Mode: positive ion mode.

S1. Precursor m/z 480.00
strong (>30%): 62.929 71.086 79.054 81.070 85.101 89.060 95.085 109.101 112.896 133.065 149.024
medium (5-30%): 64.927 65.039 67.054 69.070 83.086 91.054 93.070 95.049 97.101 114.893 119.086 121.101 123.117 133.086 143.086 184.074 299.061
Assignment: Likely inorganic or metal-containing ion. This scan alone may not settle the call. Observed at 26.7 min.

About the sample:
Source given for the study: Water
Method: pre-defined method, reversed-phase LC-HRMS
Material: drinking water passive sampler extract
Repository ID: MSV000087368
